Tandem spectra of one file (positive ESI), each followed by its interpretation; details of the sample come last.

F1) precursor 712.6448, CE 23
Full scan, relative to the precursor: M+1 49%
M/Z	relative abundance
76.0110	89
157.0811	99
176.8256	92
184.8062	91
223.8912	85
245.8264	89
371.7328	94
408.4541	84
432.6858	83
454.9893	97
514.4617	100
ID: Best ion formula, uncertain: C43H86NO6+. Some main peaks are unassigned, so the spectrum may be mixed. tR 15.6 min.

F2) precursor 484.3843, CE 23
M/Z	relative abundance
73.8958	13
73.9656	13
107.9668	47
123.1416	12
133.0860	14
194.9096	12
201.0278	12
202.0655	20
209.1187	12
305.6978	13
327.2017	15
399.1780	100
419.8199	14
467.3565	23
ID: Best ion formula, uncertain: C24H54NO8+. A better scan would help confirm this. The spectrum may be mixed. tR 15.6 min.

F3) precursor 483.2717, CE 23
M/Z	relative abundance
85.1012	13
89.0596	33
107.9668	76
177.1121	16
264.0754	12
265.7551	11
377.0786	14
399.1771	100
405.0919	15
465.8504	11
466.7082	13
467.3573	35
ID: Best ion formula, uncertain: C27H40NaO6+. This ion alone may not settle the call. Some main peaks are unassigned, so the spectrum may be mixed. tR 15.6 min.

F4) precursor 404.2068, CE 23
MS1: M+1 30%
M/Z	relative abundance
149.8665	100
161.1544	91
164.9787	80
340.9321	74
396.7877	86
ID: Best ion formula, uncertain: C22H30NO6+. A better scan would help confirm this. Some main peaks are unassigned, so the spectrum may be mixed. tR 15.6 min.

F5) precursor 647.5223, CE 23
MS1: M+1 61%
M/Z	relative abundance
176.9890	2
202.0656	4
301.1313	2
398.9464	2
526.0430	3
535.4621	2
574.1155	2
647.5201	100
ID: Best ion formula, uncertain: C38H72NaO6+. This ion alone may not settle the call. tR 15.6 min.

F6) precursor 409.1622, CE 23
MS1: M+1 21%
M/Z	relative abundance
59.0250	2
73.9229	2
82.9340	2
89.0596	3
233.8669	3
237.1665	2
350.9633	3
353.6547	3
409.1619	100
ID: Best ion formula, uncertain: C22H26NaO6+. This ion alone may not settle the call. tR 15.7 min.

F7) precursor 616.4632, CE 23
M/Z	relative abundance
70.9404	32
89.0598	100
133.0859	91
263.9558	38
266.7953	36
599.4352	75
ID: Likely formula C30H62O11 ([M+NH4]+, ion C30H66NO11+). (p = 0.75) The spectrum may be mixed. tR 15.7 min.
Assigned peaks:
- 599.4352 = C30H63O11+ (loss of NH3)
- 133.0859 = C6H13O3+
- 89.0598 = C4H9O2+
Structure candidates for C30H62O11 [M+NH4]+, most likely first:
- CCCCCCCCCCOCCOCCOCCOCCOCCOCCOCCOCCOCCOCCO, p=43%
- CCCCCCOCCOCCOCCOCCOCCOCCOCCOCCOCCOCCOCCCC, p=5%
- CCCCCCCCCCCCOOCCOCCOCCOCCOCCOCCOCCOCCOCCO, p=5%
- not listed, p=47%

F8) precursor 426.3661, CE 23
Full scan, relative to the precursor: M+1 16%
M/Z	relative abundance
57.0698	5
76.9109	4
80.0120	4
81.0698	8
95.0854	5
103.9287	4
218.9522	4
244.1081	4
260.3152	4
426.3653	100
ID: The ion is C26H49O4+. The selected precursor is its M+1 isotope peak. tR 15.7 min.

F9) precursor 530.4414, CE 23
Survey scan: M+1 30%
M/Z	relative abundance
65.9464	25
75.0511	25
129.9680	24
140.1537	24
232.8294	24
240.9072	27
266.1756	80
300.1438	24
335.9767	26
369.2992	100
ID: Best ion formula, uncertain: C30H60NO6+. Some main peaks are unassigned, so the spectrum may be mixed. tR 15.7 min.

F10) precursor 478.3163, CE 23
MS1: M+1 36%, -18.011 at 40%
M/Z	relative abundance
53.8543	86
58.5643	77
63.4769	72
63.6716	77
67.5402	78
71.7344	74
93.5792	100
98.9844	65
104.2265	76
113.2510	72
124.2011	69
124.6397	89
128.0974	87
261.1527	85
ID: Best ion formula, uncertain: C27H44NO6+. A better scan would help confirm this. Some main peaks are unassigned, so the spectrum may be mixed. tR 15.7 min.

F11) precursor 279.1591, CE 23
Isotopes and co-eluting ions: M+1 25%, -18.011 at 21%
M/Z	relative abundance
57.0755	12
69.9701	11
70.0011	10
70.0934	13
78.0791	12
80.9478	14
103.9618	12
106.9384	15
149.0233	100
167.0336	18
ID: Likely formula C16H22O4 ([M+H]+, ion C16H23O4+). Class: Benzene and substituted derivatives. A better scan would help confirm this. (p = 0.73). tR 15.7 min.
Assigned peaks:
- 167.0336 = C8H7O4+
- 149.0233 = C8H5O3+
Structure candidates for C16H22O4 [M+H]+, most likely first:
- Diisobutyl phthalate, CC(C)COC(=O)c1ccccc1C(=O)OCC(C)C, p=19%
- O=C1CCC2(CC1)OOC1(O2)C2CC3CC(C2)CC1C3, p=4%
- not listed, p=77%

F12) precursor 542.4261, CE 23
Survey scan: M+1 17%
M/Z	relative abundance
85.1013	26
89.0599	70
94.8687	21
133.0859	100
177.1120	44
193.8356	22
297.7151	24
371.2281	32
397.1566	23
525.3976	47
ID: [M+NH4]+ of C27H56O9; a weak lead is CCCCCCCCCCCOCCOCCOCCOCCOCCOCCOCCOCCO or something close to it. Class: Organooxygen compounds. (p = 0.50). tR 15.7 min.
Assigned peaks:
- 371.2281 = C16H35O9+
- 177.1120 = C8H17O4+
- 133.0859 = C6H13O3+
- 89.0599 = C4H9O2+
- 85.1013 = C6H13+
Structure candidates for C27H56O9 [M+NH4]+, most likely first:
- CCCCCCCCCCCOCCOCCOCCOCCOCCOCCOCCOCCO, p=47%
- not listed, p=53%

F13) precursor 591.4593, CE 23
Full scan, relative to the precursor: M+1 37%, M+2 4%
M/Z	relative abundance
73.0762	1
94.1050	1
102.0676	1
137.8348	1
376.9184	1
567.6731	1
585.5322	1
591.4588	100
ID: Best ion formula, uncertain: C34H64NaO6+. A better scan would help confirm this. tR 15.7 min.

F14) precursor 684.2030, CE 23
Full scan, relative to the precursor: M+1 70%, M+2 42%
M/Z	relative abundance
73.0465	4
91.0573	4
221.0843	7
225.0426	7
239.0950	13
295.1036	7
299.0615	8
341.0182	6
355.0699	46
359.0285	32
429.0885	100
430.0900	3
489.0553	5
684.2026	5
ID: Reads as siloxane background ion. (p = 0.95). tR 15.7 min.

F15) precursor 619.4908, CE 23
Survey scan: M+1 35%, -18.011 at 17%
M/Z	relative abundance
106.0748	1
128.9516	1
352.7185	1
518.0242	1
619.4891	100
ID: Best ion formula, uncertain: C36H68NaO6+. A better scan would help confirm this. tR 15.7 min.

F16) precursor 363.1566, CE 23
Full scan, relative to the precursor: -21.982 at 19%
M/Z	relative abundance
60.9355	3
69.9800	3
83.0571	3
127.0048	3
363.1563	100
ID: Best ion formula, uncertain: C21H24NaO4+. This ion alone may not settle the call. tR 15.7 min.

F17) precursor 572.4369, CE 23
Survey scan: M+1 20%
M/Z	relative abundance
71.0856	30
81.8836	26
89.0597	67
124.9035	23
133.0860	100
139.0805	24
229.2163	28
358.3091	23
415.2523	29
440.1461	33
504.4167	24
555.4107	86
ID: Best ion formula, uncertain: C28H62NO10+. (p = 0.53). tR 15.7 min.
Assigned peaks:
- 555.4107 = C28H59O10+ (loss of NH3)
- 229.2163 = C14H29O2+
- 133.0860 = C6H13O3+
- 89.0597 = C4H9O2+
- 71.0856 = C5H11+
Structure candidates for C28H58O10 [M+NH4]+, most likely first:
- CCCCCCCCCCOCCOCCOCCOCCOCCOCCOCCOCCOCCO, p=30%
- not listed, p=70%

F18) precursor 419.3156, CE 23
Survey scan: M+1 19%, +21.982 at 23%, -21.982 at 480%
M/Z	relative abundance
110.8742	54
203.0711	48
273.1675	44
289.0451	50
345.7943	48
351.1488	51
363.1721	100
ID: Best ion formula, uncertain: C26H43O4+. A better scan would help confirm this. Some main peaks are unassigned, so the spectrum may be mixed. tR 15.7 min.

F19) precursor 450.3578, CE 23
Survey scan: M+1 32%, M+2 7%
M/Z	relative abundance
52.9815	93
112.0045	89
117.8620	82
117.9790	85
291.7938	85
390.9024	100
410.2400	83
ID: Best ion formula, uncertain: C27H48NO4+. A better scan would help confirm this. Some main peaks are unassigned, so the spectrum may be mixed. tR 15.7 min.

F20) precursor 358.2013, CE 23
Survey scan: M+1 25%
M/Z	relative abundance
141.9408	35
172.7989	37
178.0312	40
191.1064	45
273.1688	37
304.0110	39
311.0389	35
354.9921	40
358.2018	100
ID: Best ion formula, uncertain: C21H28NO4+. tR 15.7 min.

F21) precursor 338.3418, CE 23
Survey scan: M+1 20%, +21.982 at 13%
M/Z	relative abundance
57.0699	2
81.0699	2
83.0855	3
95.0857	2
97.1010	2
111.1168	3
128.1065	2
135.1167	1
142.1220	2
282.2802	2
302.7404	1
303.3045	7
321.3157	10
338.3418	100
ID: Likely the lipid FA 22:1 amide (C22H43NO, [M+H]+). (p = 0.70). tR 15.7 min.
Assigned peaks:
- 338.3418 = C22H44NO+ (precursor)
- 321.3157 = C22H41O+ (loss of NH3)
- 303.3045 = C22H39+ (loss of H2O + NH3)
- 142.1220 = C8H16NO+
- 135.1167 = C10H15+
- 128.1065 = C7H14NO+
- 111.1168 = C8H15+
- 97.1010 = C7H13+
- 95.0857 = C7H11+
- 83.0855 = C6H11+
- 81.0699 = C6H9+
- 57.0699 = C4H9+

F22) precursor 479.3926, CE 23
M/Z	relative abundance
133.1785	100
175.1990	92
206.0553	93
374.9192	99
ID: Best ion formula, uncertain: C29H52NO4+. The selected precursor is its M+1 isotope peak. tR 15.8 min.

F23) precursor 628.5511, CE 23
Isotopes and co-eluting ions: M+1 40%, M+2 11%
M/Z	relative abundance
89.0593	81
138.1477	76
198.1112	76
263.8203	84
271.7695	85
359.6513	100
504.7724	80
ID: Best ion formula, uncertain: C37H74NO6+. A better scan would help confirm this. Some main peaks are unassigned, so the spectrum may be mixed. tR 15.8 min.

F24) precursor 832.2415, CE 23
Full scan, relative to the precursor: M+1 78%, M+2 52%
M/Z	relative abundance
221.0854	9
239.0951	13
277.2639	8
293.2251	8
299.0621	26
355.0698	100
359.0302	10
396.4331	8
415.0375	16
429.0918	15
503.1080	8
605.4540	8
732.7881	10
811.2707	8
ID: Reads as siloxane background ion. A better scan would help confirm this. (p = 0.93). tR 15.8 min.

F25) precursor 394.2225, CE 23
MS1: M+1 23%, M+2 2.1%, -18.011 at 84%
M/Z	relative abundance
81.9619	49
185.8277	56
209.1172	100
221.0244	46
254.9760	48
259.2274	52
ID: Best ion formula, uncertain: C21H32NO6+. A better scan would help confirm this. tR 15.8 min.

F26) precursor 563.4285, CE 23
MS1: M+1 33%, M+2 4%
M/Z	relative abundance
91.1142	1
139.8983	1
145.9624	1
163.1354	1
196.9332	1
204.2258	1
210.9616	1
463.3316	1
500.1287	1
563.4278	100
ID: Best ion formula, uncertain: C32H60NaO6+. A better scan would help confirm this. tR 15.8 min.

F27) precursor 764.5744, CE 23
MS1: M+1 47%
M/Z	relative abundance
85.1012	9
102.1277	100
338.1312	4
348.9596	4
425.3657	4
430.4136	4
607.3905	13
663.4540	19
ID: Unassigned. tR 15.8 min.

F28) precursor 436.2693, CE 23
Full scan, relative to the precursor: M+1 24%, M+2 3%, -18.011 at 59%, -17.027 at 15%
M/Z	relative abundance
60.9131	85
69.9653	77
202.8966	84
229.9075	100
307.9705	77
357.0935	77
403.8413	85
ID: Best ion formula, uncertain: C24H38NO6+. A better scan would help confirm this. Some main peaks are unassigned, so the spectrum may be mixed. tR 15.8 min.

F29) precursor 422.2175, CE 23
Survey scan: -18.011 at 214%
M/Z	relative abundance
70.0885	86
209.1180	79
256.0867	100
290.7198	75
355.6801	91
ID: Best ion formula, uncertain: C22H32NO7+. A better scan would help confirm this. Some main peaks are unassigned, so the spectrum may be mixed. tR 15.8 min.

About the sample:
Organism: Homo sapiens
MS platform: Thermo Orbitrap Exploris 240
Study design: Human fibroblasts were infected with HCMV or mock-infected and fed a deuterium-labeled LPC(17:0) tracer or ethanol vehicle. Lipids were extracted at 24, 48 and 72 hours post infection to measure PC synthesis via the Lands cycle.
This injection: material: cultured fibroblast cells; strain: HFF-hTERT fibroblasts; time: 48 hours post infection; treatment: HCMV infection (TB40/E-GFP); chromatography: Reversed phase; Phenomenex Kinetex C18 (100 x 2.1mm,2.6um)
Project: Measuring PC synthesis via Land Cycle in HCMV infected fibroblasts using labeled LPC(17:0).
